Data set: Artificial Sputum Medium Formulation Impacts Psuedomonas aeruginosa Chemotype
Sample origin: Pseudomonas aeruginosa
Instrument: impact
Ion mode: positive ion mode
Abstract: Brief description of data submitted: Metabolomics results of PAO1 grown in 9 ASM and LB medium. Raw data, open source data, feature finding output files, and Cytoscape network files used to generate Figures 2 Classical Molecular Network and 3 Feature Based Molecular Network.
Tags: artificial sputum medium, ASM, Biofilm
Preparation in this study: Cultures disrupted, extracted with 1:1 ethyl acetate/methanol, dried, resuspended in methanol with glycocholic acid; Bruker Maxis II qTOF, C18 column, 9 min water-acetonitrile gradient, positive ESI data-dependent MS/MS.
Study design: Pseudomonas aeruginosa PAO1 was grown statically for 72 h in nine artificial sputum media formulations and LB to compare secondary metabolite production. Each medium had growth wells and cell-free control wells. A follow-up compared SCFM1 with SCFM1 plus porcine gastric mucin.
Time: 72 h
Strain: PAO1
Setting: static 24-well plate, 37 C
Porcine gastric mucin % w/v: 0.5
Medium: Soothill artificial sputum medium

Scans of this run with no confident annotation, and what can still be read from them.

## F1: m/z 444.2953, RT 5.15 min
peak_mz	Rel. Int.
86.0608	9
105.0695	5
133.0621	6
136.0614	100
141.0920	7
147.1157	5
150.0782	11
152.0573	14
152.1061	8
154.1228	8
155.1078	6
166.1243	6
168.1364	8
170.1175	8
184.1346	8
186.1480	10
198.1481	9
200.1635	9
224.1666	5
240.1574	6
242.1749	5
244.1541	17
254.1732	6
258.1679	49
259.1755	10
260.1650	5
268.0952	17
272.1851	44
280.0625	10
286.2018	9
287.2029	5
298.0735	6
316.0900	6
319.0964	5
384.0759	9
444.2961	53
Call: By mass alone: 170.1175 C9H16NO2+, 154.1228 C9H16NO+, 147.1157 C11H15+. Formula: undetermined. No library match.

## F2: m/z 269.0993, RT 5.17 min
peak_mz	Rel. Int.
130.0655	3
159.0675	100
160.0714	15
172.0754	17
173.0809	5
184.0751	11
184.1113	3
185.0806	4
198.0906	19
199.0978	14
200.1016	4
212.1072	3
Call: Best ion formula, uncertain: C16H14NO3+. What was isolated is the M+1 isotope of that ion. (p = 0.80)

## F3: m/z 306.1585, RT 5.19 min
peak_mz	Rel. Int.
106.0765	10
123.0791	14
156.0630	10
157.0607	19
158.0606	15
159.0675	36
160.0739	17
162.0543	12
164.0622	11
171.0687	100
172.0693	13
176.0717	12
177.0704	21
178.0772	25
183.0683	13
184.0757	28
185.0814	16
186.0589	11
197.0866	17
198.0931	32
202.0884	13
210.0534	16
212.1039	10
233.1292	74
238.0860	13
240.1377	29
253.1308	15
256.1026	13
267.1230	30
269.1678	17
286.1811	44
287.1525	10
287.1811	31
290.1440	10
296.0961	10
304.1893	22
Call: Best ion formula, uncertain: C19H20N3O+. This scan alone may not settle the call. Much of the strong signal is not assigned to this ion.

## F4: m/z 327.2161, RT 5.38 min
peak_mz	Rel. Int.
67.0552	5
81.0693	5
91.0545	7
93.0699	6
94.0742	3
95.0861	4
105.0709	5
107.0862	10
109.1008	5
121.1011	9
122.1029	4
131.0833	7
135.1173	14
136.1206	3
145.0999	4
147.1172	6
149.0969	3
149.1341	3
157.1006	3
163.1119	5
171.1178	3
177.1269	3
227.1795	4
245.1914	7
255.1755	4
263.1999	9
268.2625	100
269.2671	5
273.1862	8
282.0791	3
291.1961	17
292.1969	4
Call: Ion formula C18H31O5+; adduct and structure open. This scan alone may not settle the call. Much of the strong signal is not assigned to this ion.

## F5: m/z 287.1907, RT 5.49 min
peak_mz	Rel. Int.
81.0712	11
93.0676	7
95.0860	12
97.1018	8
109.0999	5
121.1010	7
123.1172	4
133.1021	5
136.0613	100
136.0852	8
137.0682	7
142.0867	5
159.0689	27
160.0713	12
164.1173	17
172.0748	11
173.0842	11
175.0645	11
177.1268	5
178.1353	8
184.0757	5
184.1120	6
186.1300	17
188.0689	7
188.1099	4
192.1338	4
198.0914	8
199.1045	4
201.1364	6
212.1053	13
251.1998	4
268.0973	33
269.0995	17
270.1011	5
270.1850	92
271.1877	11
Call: By mass alone: 97.1018 C7H13+, 95.0860 C7H11+. Formula: undetermined. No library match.

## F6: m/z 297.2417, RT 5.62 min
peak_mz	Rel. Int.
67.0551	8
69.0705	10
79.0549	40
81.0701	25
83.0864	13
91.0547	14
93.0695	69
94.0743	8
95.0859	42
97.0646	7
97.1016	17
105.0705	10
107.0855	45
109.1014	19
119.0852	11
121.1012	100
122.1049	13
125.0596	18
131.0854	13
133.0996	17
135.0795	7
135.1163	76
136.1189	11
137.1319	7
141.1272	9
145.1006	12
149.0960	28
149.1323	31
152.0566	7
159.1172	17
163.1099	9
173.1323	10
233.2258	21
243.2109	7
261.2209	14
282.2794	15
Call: Tentatively the lipid FA 18:2;O (C18H32O3, [M+H]+). (p = 0.55).
Annotated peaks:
  69.0705 = C5H9+
  79.0549 = C6H7+
  81.0701 = C6H9+
  91.0547 = C7H7+
  93.0695 = C7H9+
  95.0859 = C7H11+
  97.0646 = C6H9O+
  97.1016 = C7H13+
  105.0705 = C8H9+
  107.0855 = C8H11+
  109.1014 = C8H13+
  119.0852 = C9H11+
  121.1012 = C9H13+
  125.0596 = C7H9O2+
  131.0854 = C10H11+
  135.0795 = C9H11O+
  135.1163 = C10H15+
  137.1319 = C10H17+
  141.1272 = C9H17O+
  145.1006 = C11H13+
  149.0960 = C10H13O+
  149.1323 = C11H17+
  159.1172 = C12H15+
  233.2258 = C17H29+ (CH2O2 + H2O lost)
  243.2109 = C18H27+ (3 H2O lost)
  261.2209 = C18H29O+ (2 H2O lost)

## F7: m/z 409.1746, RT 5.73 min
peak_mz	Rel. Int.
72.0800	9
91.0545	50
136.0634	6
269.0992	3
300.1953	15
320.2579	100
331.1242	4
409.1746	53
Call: By mass alone: 91.0545 C7H7+, 72.0800 C4H10N+. Formula: undetermined. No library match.

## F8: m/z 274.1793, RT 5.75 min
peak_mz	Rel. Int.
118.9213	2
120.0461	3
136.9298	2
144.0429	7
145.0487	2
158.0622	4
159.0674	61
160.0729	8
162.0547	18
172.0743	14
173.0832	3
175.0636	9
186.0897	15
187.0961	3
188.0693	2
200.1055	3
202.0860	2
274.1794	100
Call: C17H24NO2+; most likely C17H23NO2 as [M+H]+. No structure assigned. This scan alone may not settle the call. (p = 0.90).
Possible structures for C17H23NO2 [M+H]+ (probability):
  2-n-octyl-4-hydroxyquinoline N-oxide, CCCCCCCCc1cc(O)c2ccccc2[n+]1[O-] (39%)
  2-(8-hydroxyoctyl)-1H-quinolin-4-one, O=c1cc(CCCCCCCCO)[nH]c2ccccc12 (4%)
  2-heptyl-1-methoxy-4(1H)-quinolinone, CCCCCCCc1cc(=O)c2ccccc2n1OC (3%)
  other (54%)
Annotated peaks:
  159.0674 = C10H9NO+•
  162.0547 = C9H8NO2+
  172.0743 = C11H10NO+
  200.1055 = C13H14NO+ (C4H10O lost)
  274.1794 = C17H24NO2+ (precursor)

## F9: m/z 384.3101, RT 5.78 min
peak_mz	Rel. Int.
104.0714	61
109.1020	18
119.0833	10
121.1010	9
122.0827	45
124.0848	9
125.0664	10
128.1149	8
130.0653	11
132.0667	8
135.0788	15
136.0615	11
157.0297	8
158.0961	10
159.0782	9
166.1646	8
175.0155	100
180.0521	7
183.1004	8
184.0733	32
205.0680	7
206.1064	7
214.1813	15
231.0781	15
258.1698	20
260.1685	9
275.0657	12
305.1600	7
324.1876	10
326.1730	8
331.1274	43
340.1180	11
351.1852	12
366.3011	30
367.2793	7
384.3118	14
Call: Mass differences fit H2O to 366.3011. By mass alone: 158.0961 C11H12N+, 130.0653 C9H8N+, 121.1010 C9H13+. Formula: undetermined. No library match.

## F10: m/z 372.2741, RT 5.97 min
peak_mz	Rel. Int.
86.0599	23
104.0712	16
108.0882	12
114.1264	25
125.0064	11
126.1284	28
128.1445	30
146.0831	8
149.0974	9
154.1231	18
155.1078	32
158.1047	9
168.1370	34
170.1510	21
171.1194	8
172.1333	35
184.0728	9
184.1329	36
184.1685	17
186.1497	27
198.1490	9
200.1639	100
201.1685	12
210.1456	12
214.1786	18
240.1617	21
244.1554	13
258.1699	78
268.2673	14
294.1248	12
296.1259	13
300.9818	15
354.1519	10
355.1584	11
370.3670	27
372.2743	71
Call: Best ion formula, uncertain: C20H38NO5+. This scan alone may not settle the call. (p = 0.74).
Annotated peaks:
  86.0599 = C4H8NO+
  104.0712 = C4H10NO2+
  154.1231 = C9H16NO+
  168.1370 = C10H18NO+
  172.1333 = C9H18NO2+
  184.1329 = C10H18NO2+
  184.1685 = C11H22NO+
  198.1490 = C11H20NO2+
  200.1639 = C11H22NO2+
  214.1786 = C12H24NO2+
  258.1699 = C13H24NO4+
  372.2743 = C20H38NO5+ (precursor)

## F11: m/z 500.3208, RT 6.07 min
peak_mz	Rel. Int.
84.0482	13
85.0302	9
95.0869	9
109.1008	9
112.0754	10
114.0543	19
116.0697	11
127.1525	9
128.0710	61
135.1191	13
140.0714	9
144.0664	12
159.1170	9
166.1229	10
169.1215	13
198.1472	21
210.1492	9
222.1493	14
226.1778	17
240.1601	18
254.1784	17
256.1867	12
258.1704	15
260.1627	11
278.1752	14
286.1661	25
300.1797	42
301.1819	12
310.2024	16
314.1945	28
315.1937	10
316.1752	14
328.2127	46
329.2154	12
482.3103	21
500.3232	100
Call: Mass differences fit H2O to 482.3103. By mass alone: 166.1229 C10H16NO+, 159.1170 C12H15+, 128.0710 C6H10NO2+, 116.0697 C5H10NO2+, 114.0543 C5H8NO2+, 109.1008 C8H13+. Formula: undetermined. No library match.

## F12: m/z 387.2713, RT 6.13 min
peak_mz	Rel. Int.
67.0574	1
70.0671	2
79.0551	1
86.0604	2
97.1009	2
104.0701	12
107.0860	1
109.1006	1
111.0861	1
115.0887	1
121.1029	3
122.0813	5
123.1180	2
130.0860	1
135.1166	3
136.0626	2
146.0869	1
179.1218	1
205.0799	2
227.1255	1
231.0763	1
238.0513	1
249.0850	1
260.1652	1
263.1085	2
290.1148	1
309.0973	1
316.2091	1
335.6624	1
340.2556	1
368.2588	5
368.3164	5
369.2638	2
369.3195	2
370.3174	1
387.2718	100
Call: By mass alone: 135.1166 C10H15+, 122.0813 C4H12NO3+, 109.1006 C8H13+, 107.0860 C8H11+, 104.0701 C4H10NO2+, 97.1009 C7H13+, 86.0604 C4H8NO+. Formula: undetermined. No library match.

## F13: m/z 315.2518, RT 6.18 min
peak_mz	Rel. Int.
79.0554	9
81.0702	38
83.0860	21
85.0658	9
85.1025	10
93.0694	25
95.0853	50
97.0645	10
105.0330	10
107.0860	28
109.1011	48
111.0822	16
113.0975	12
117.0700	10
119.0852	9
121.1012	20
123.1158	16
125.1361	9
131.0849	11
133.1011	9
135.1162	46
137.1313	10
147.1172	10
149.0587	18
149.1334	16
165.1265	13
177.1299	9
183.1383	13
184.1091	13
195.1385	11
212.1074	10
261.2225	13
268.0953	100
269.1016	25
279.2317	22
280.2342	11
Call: C18H35O4+; most likely C18H34O4 as [M+H]+. No structure assigned. (p = 0.71).
Annotated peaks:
  81.0702 = C6H9+
  83.0860 = C6H11+
  93.0694 = C7H9+
  95.0853 = C7H11+
  97.0645 = C6H9O+
  105.0330 = C7H5O+
  107.0860 = C8H11+
  109.1011 = C8H13+
  117.0700 = C9H9+
  119.0852 = C9H11+
  121.1012 = C9H13+
  123.1158 = C9H15+
  131.0849 = C10H11+
  133.1011 = C10H13+
  135.1162 = C10H15+
  137.1313 = C10H17+
  147.1172 = C11H15+
  165.1265 = C11H17O+
  183.1383 = C11H19O2+
  279.2317 = C18H31O2+ (2 H2O lost)

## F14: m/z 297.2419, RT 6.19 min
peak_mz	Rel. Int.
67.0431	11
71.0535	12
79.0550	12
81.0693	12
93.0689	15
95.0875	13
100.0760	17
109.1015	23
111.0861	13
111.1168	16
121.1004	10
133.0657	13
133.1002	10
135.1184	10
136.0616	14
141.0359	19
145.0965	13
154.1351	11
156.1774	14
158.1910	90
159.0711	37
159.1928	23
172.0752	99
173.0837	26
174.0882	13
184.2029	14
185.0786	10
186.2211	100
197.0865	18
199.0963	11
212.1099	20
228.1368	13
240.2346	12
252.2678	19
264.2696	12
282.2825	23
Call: Best ion formula, uncertain: C18H33O3+. Much of the strong signal is not assigned to this ion.

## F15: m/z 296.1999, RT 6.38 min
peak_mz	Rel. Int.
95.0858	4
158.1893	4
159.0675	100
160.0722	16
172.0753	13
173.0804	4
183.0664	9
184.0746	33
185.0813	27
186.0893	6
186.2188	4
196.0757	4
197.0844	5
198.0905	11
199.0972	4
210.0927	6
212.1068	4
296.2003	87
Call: Candidate ion formulas, none certain: C20H26NO+, score 0.82. If right, neutral C20H25NO, [M+H]+. Assuming C20H26NO+: fragment formulas: 212.1068 C14H14NO+, 198.0905 C13H12NO+, 184.0746 C12H10NO+, 172.0753 C11H10NO+, 95.0858 C7H11+. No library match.

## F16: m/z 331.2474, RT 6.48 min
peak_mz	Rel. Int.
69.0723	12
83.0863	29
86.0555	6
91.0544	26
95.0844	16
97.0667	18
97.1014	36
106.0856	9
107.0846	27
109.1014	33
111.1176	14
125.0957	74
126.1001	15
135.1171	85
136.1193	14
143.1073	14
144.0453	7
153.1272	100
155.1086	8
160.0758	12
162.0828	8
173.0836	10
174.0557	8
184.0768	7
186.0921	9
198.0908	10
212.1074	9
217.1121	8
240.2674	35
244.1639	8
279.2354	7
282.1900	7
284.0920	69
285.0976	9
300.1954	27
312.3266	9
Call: Best ion formula, uncertain: C18H35O5+. (p = 0.53).
Annotated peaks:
  83.0863 = C6H11+
  91.0544 = C7H7+
  95.0844 = C7H11+
  97.1014 = C7H13+
  107.0846 = C8H11+
  109.1014 = C8H13+
  125.0957 = C8H13O+
  135.1171 = C10H15+
  153.1272 = C10H17O+
